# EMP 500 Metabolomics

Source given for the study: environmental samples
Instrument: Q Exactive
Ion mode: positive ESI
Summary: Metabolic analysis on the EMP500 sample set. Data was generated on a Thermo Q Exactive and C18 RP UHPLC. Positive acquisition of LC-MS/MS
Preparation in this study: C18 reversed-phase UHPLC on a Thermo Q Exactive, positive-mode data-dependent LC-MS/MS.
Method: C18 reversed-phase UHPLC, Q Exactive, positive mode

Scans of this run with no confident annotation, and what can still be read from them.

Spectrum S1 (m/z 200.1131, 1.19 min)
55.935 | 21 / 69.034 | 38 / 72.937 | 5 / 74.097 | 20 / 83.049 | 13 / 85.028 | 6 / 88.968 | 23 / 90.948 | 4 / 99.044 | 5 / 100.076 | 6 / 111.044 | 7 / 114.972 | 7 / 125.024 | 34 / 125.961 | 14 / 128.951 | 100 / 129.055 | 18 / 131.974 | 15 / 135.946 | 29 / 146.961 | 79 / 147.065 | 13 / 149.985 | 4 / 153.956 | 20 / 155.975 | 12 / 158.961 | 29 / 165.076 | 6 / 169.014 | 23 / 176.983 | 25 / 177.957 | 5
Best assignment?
Ion formula C6H18NO6+; adduct and structure open. Much of the strong signal is not assigned to this ion.

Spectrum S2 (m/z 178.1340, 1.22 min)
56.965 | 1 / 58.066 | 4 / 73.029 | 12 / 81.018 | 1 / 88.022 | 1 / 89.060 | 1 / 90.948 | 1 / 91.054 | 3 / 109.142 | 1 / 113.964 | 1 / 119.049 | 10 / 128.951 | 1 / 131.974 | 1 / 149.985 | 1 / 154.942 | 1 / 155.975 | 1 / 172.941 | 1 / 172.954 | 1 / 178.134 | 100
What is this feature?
Best ion formula, uncertain: C10H16N3+. The call may need more than this one scan.

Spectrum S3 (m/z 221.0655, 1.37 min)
55.018 | 40 "C3H3O+" / 58.066 | 3 / 73.029 | 97 "C3H5O2+" / 87.044 | 100 "C4H7O2+" / 90.977 | 37 / 105.055 | 29 "C4H9O3+" / 119.049 | 3 / 165.065 | 13
What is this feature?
Likely formula C8H12O7 ([M+H]+, ion C8H13O7+).

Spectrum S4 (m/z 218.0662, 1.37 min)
85.028 | 5 "C4H5O2+" / 169.013 | 100 "C7H5O5+ loss of CH7NO" / 172.941 | 11 / 184.018 | 5 / 190.953 | 14 / 194.944 | 6 / 201.039 | 55 "C8H9O6+ loss of NH3"
Which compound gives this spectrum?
Best ion formula, uncertain: C8H12NO6+. Another ion of the same compound would help confirm this.

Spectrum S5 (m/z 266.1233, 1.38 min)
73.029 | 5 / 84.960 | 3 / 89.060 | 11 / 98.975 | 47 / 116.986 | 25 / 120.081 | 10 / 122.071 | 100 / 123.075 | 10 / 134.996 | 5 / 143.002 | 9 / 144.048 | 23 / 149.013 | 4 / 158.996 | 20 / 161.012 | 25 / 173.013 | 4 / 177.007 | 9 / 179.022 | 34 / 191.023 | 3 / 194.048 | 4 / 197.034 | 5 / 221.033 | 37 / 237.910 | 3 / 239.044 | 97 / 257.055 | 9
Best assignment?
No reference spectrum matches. No formula scored well. Small ions: 89.060 C4H9O2+.

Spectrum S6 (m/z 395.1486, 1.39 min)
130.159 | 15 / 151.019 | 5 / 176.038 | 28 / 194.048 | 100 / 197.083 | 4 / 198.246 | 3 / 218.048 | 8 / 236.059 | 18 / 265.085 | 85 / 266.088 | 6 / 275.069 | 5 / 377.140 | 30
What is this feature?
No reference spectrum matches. No formula scored well. Precursor loses H2O to 377.140. Small ions: 130.159 C8H20N+.

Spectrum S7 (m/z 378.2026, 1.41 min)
59.074 | 5 / 70.065 | 95 "C4H8N+" / 72.081 | 11 "C4H10N+" / 169.134 | 100 "C9H17N2O+" / 197.129 | 29 "C10H17N2O2+"
Annotation?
[M+H]+ of C19H27N3O5; a weak lead is Pro-Val-Tyr, CC(C)C(NC(=O)C1CCCN1)C(=O)NC(Cc1ccc(O)cc1)C(=O)O or something close to it.
Chance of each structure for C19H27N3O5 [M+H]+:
  Pro-Val-Tyr, CC(C)C(NC(=O)C1CCCN1)C(=O)NC(Cc1ccc(O)cc1)C(=O)O, p=66%
  other, p=34%

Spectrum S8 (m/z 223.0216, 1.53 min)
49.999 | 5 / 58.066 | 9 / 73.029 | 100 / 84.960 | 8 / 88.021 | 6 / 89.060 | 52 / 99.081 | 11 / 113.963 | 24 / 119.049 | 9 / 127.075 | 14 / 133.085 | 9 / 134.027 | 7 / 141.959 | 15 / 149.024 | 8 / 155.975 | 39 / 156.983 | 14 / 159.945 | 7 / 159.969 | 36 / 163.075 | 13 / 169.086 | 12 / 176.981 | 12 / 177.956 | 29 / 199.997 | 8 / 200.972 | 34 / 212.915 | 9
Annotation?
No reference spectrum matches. No formula scored well. Precursor loses C2H6O to 176.981. Small ions: 73.029 C3H5O2+.

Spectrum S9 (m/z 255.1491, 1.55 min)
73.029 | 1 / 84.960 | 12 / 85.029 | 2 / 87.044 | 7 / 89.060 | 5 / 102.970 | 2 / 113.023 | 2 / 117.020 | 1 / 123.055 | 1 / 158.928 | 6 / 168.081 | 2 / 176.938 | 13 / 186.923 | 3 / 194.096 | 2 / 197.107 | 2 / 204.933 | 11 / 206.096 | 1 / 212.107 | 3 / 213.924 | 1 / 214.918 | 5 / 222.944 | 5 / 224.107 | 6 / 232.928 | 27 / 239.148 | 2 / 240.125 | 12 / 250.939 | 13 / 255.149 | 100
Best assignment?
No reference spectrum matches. No formula scored well. Precursor loses CH5N to 224.107. Small ions: 89.060 C4H9O2+.

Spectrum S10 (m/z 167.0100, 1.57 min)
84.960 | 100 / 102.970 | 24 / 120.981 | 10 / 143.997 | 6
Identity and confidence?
Probably not a sample metabolite as such: calcium adduct ion, CaC3H8N2O2Na+.

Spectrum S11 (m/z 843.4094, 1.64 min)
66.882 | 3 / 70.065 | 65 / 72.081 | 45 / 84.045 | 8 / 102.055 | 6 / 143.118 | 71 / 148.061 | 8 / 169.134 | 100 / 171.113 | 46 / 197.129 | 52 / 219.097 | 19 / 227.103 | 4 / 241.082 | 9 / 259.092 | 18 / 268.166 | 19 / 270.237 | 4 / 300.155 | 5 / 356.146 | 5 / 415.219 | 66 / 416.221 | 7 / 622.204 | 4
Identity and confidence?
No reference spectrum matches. No formula scored well. Small ions: 143.118 C7H15N2O+, 102.055 C4H8NO2+, 84.045 C4H6NO+, 72.081 C4H10N+, 70.065 C4H8N+.

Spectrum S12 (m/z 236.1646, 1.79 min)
58.066 | 1 / 86.097 | 13 "C5H12N+" / 87.044 | 1 "C4H7O2+" / 87.100 | 1 / 95.086 | 1 "C7H11+" / 96.081 | 2 "C6H10N+" / 105.070 | 1 / 114.091 | 5 "C6H12NO+" / 150.092 | 1 / 152.108 | 2 "C9H14NO+ loss of C5H8O" / 164.107 | 1 / 190.160 | 1 / 194.154 | 1 "C12H20NO+ loss of C2H2O" / 208.171 | 1 "C13H22NO+ loss of CO" / 213.924 | 1 / 218.154 | 26 "C14H20NO+ loss of H2O" / 219.158 | 3 / 236.166 | 100 "C14H22NO2+ (precursor)"
Best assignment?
Ion formula C14H22NO2+; adduct and structure open. A better scan would help confirm this.
Chance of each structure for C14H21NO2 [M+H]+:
  CC=CC=C1C=CC2NCC(CC)C(O)C12O, p=14%
  JBIR-54, CCC=CC=CC(C)(O)C1=CC(=O)CC(C)N1, p=8%
  CC1(C)CC(=O)C(=CN2CCCCC2)C(=O)C1, p=5%
  7-ethyl-1-azatricyclo[6.4.1.04,13]tridecane-6,12-dione, CCC1C(=O)CC2CCN3C(=O)CCCC1C23, p=5%
  CC1CCCC(C2C(=O)CC(C)(C)CC2=O)=N1, p=3%
  other, p=65%

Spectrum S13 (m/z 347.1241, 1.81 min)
84.081 | 3 "C5H10N+" / 86.096 | 4 "C5H12N+" / 136.062 | 4 / 138.055 | 15 "C7H8NO2+" / 164.071 | 11 "C9H10NO2+" / 166.050 | 16 "C8H8NO3+" / 182.081 | 13 "C9H12NO3+" / 198.092 | 3 "C13H12NO+" / 208.061 | 15 "C10H10NO4+" / 226.086 | 21 "C14H12NO2+" / 240.102 | 14 "C15H14NO2+" / 241.097 | 21 "C14H13N2O2+" / 255.112 | 3 "C15H15N2O2+ loss of C2H4O4" / 256.097 | 7 "C15H14NO3+ loss of C2H5NO3" / 259.108 | 3 "C14H15N2O3+ loss of C3H4O3" / 268.096 | 18 "C16H14NO3+ loss of CH5NO3" / 269.093 | 11 "C15H13N2O3+ loss of C2H6O3" / 283.107 | 9 "C16H15N2O3+ loss of CH2O2 + H2O" / 284.092 | 26 "C16H14NO4+ loss of CH5NO2" / 286.107 | 8 "C16H16NO4+ loss of CH3NO2" / 287.102 | 29 "C15H15N2O4+ loss of C2H4O2" / 301.118 | 24 "C16H17N2O4+ loss of CH2O2" / 311.102 | 4 "C17H15N2O4+ loss of 2 H2O" / 312.088 | 3 "C17H14NO5+ loss of H2O + NH3" / 319.129 | 4 "C16H19N2O5+ loss of CO" / 329.113 | 8 "C17H17N2O5+ loss of H2O" / 330.095 | 4 "C17H16NO6+ loss of NH3" / 347.124 | 100 "C17H19N2O6+ (precursor)"
What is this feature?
Best ion formula, uncertain: C17H19N2O6+.

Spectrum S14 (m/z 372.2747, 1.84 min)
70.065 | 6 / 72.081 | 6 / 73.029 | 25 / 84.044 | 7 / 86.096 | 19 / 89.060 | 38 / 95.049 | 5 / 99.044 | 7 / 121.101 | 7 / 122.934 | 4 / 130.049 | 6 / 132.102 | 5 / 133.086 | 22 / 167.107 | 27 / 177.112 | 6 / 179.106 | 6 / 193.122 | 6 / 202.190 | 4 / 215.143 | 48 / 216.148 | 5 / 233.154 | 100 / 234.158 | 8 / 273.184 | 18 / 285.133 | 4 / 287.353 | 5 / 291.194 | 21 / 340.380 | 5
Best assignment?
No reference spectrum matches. Formula candidates: C20H38NO5+ (score 0.38, explains 72%). Small ions: 130.049 C5H8NO3+, 121.101 C9H13+, 99.044 C5H7O2+, 95.049 C6H7O+, 89.060 C4H9O2+, 86.096 C5H12N+, 84.044 C4H6NO+, 73.029 C3H5O2+, 72.081 C4H10N+, 70.065 C4H8N+.

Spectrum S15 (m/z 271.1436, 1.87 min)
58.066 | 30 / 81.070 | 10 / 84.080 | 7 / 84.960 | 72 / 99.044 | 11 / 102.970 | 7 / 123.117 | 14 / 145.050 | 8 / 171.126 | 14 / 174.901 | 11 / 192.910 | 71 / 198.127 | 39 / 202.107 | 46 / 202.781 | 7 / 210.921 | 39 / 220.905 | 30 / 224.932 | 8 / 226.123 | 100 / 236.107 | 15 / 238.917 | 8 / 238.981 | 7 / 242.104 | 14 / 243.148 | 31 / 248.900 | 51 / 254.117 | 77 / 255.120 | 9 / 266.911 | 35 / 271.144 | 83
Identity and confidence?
Ion formula C16H19N2O2+; adduct and structure open.
